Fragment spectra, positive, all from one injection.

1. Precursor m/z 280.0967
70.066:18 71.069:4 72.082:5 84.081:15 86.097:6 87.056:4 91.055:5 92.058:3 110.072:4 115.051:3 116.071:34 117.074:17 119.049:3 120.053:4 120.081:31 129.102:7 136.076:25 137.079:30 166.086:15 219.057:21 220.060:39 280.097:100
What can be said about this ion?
Small ions: 129.102 C6H13N2O+, 116.071 C5H10NO2+, 115.051 C4H7N2O2+, 91.055 C7H7+, 87.056 C3H7N2O+, 86.097 C5H12N+, 84.081 C5H10N+, 70.066 C4H8N+. Often a marker: 86.097 (leucine or isoleucine immonium), 84.081 (lysine or pipecolate immonium), 70.066 (proline immonium); isomers are possible. Observed at 6.9 min.

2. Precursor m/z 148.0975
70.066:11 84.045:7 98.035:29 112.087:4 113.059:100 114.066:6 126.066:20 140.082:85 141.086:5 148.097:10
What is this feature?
Small ions: 70.066 C4H8N+. Observed at 6.9 min.

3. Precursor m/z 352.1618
70.066:7[C4H8N+] 72.081:10[C4H10N+] 83.061:4 84.081:20[C5H10N+] 86.097:4 95.061:3 110.072:100[C5H8N3+] 126.092:9[C7H12NO+] 127.087:8[C6H11N2O+] 129.102:6[C6H13N2O+] 143.082:3 156.077:42[C6H10N3O2+] 169.098:4 173.093:4 173.128:6[C8H17N2O2+] 197.064:3 197.092:27[C9H13N2O3+] 306.155:17 334.151:5[C15H20N5O4+ (loss of H2O)] 352.161:35[C15H22N5O5+ (precursor)]
Best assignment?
Ion formula probably C15H22N5O5+. Estimated probability 0.66. Observed at 7.0 min.

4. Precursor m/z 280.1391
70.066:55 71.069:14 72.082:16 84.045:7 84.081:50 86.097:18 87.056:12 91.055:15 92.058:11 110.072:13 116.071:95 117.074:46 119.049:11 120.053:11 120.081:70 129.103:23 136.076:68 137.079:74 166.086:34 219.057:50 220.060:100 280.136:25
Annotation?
Small ions: 129.103 C6H13N2O+, 116.071 C5H10NO2+, 110.072 C5H8N3+, 91.055 C7H7+, 87.056 C3H7N2O+, 86.097 C5H12N+, 84.081 C5H10N+, 84.045 C4H6NO+, 72.082 C4H10N+, 70.066 C4H8N+. Often a marker: 86.097 (leucine or isoleucine immonium), 84.081 (lysine or pipecolate immonium), 70.066 (proline immonium); isomers are possible. Observed at 7.0 min.

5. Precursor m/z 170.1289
70.066:8[C4H8N+] 86.097:22[C5H12N+ (loss of C3H4N2O)] 100.113:100[C6H14N+ (loss of C2H2N2O)] 110.080:3 124.076:4[C7H10NO+ (loss of CH6N2)] 125.024:4 142.134:18[C7H16N3+ (loss of CO)] 152.091:11 170.129:95[C8H16N3O+ (precursor)]
Identity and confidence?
C8H16N3O+; most likely C8H15N3O as [M+H]+. No structure assigned. Estimated probability 0.83. Observed at 7.0 min.

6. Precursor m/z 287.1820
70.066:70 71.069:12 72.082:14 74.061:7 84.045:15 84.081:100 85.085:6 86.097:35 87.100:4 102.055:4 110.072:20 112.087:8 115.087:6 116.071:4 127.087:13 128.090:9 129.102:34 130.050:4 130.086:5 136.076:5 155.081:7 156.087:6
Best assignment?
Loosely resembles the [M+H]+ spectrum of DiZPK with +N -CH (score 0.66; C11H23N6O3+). Small ions: 112.087 C5H10N3+, 110.072 C5H8N3+, 86.097 C5H12N+, 84.081 C5H10N+, 84.045 C4H6NO+, 74.061 C3H8NO+, 72.082 C4H10N+, 70.066 C4H8N+. Often a marker: 110.072 (histidine immonium), 84.081 (lysine or pipecolate immonium), 70.066 (proline immonium); isomers are possible. Observed at 7.1 min.

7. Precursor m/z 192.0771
79.055:1[C6H7+] 81.034:1[C5H5O+] 84.082:2 91.055:2[C7H7+] 93.071:2[C7H9+ (loss of C2HN3O2)] 94.066:3[C6H8N+ (loss of C3H2N2O2)] 105.070:1[C8H9+ (loss of CHN3O2)] 110.072:11[C5H8N3+ (loss of C4H2O2)] 122.061:2[C7H8NO+ (loss of C2H2N2O)] 122.072:2[C6H8N3+ (loss of C3H2O2)] 133.065:1 142.061:2[C5H8N3O2+ (loss of C4H2)] 146.060:2 146.097:3 147.081:2 148.051:4[C7H6N3O+ (loss of C2H4O)] 156.077:4 163.074:25[C8H9N3O+•] 164.082:8[C8H10N3O+ (loss of CO)] 174.091:2 175.099:3 192.077:100[C9H10N3O2+ (precursor)]
Identity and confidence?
Ion formula probably C9H10N3O2+. Estimated probability 0.76. Observed at 7.1 min.

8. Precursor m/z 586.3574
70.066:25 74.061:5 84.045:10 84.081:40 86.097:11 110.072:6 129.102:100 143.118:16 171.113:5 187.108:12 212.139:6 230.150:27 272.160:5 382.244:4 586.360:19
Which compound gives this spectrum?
Small ions: 171.113 C8H15N2O2+, 143.118 C7H15N2O+, 129.102 C6H13N2O+, 110.072 C5H8N3+, 86.097 C5H12N+, 84.081 C5H10N+, 84.045 C4H6NO+, 74.061 C3H8NO+, 70.066 C4H8N+. Often a marker: 84.081 (lysine or pipecolate immonium), 70.066 (proline immonium); isomers are possible. Observed at 7.2 min.

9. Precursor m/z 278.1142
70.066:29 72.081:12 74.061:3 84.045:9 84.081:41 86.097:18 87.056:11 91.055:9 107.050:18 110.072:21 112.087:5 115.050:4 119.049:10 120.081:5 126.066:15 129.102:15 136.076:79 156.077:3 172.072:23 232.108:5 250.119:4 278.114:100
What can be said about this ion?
Ranked ion formulas (unconfirmed): C13H16N3O4+ 0.48. Small ions: 172.072 C6H10N3O3+, 136.076 C8H10NO+, 129.102 C6H13N2O+, 126.066 C5H8N3O+, 120.081 C8H10N+, 115.050 C4H7N2O2+, 112.087 C5H10N3+, 110.072 C5H8N3+, 107.050 C7H7O+, 91.055 C7H7+, 87.056 C3H7N2O+, 86.097 C5H12N+, 84.081 C5H10N+, 84.045 C4H6NO+, 72.081 C4H10N+, 70.066 C4H8N+. Often a marker: 136.076 (tyrosine immonium), 110.072 (histidine immonium), 86.097 (leucine or isoleucine immonium); isomers are possible. Observed at 7.2 min.

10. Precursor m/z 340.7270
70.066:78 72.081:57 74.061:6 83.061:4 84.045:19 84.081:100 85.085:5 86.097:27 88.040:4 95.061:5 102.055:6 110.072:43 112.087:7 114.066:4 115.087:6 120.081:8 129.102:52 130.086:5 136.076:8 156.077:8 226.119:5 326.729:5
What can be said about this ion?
Small ions: 136.076 C8H10NO+, 129.102 C6H13N2O+, 120.081 C8H10N+, 115.087 C5H11N2O+, 112.087 C5H10N3+, 110.072 C5H8N3+, 102.055 C4H8NO2+, 95.061 C5H7N2+, 86.097 C5H12N+, 84.081 C5H10N+, 84.045 C4H6NO+, 74.061 C3H8NO+, 72.081 C4H10N+, 70.066 C4H8N+. Often a marker: 110.072 (histidine immonium), 86.097 (leucine or isoleucine immonium), 84.081 (lysine or pipecolate immonium); isomers are possible. Observed at 7.2 min.

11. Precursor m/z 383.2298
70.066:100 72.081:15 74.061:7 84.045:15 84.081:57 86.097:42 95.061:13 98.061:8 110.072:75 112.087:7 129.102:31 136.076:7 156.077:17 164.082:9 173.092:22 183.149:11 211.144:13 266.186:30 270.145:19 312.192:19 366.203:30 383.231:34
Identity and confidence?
Ranked ion formulas (unconfirmed): C18H31N4O5+ 0.74. If right, neutral C18H30N4O5, [M+H]+. If C18H31N4O5+: fragments: 366.203 C18H28N3O5+, 312.192 C15H26N3O4+, 270.145 C12H20N3O4+, 266.186 C14H24N3O2+, 211.144 C11H19N2O2+, 183.149 C10H19N2O+, 173.092 C7H13N2O3+, 164.082 C8H10N3O+, 156.077 C6H10N3O2+, 136.076 C8H10NO+, 129.102 C6H13N2O+, 112.087 C5H10N3+, 110.072 C5H8N3+, 98.061 C5H8NO+, 95.061 C5H7N2+, 86.097 C5H12N+, 84.081 C5H10N+, 84.045 C4H6NO+, 74.061 C3H8NO+, 72.081 C4H10N+, 70.066 C4H8N+. Observed at 7.2 min.

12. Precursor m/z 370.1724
70.066:35[C4H8N+] 72.081:12[C4H10N+] 83.061:4 84.045:8[C4H6NO+] 84.081:39[C5H10N+] 86.097:14[C5H12N+] 95.061:6[C5H7N2+] 110.072:100[C5H8N3+] 112.087:4[C5H10N3+] 120.081:4[C8H10N+] 122.072:7[C6H8N3+] 129.102:18[C6H13N2O+] 136.076:4 156.077:24[C6H10N3O2+] 164.082:6[C8H10N3O+] 181.109:9[C8H13N4O+] 207.088:20[C9H11N4O2+] 210.087:6[C9H12N3O3+] 215.103:4 227.114:10[C9H15N4O3+] 253.093:49[C10H13N4O4+] 370.170:5[C15H24N5O6+ (precursor)]
Best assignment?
Ion formula probably C15H24N5O6+. Estimated probability 0.78. Observed at 7.2 min.

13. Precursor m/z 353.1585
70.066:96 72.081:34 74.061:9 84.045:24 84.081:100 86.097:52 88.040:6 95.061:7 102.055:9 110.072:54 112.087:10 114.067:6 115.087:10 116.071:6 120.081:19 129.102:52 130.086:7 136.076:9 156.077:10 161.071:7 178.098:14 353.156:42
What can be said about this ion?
Small ions: 156.077 C6H10N3O2+, 136.076 C8H10NO+, 130.086 C6H12NO2+, 129.102 C6H13N2O+, 120.081 C8H10N+, 116.071 C5H10NO2+, 115.087 C5H11N2O+, 114.067 C4H8N3O+, 112.087 C5H10N3+, 110.072 C5H8N3+, 102.055 C4H8NO2+, 95.061 C5H7N2+, 88.040 C3H6NO2+, 86.097 C5H12N+, 84.081 C5H10N+, 84.045 C4H6NO+, 74.061 C3H8NO+, 72.081 C4H10N+, 70.066 C4H8N+. Often a marker: 120.081 (phenylalanine immonium), 110.072 (histidine immonium), 86.097 (leucine or isoleucine immonium); isomers are possible. Observed at 7.3 min.

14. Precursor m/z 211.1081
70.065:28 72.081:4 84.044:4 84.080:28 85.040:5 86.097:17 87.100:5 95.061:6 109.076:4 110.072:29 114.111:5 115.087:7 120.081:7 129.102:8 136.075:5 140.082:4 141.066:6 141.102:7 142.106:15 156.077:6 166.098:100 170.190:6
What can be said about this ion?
Ion formula probably C10H15N2O3+. A better scan would help confirm this. Observed at 7.3 min.

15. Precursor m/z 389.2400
70.066:46[C4H8N+] 72.081:20[C4H10N+] 74.061:6[C3H8NO+] 84.045:15[C4H6NO+] 84.081:95[C5H10N+] 86.097:33[C5H12N+] 102.055:7[C4H8NO2+] 110.072:23[C5H8N3+] 112.087:4 120.081:10[C8H10N+] 129.102:100[C6H13N2O+] 130.086:5[C6H12NO2+] 136.076:5[C8H10NO+] 143.118:6[C7H15N2O+] 147.113:5[C6H15N2O2+] 156.077:4[C6H10N3O2+] 201.087:4 240.134:7[C11H18N3O3+] 260.197:5[C12H26N3O3+] 276.155:4 371.230:3 389.244:17[C17H33N4O6+ (precursor)]
Best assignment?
[M+H]+ of C17H32N4O6; a weak lead is Lys-Glu-Ile, CCC(C)C(NC(=O)C(CCC(=O)O)NC(=O)C(N)CCCCN)C(=O)O or something close to it. Estimated probability 0.50. Observed at 7.3 min.

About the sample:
Acquired on: Q Exactive
Run type: medium control
Extract: PBS
Medium: SY
Project: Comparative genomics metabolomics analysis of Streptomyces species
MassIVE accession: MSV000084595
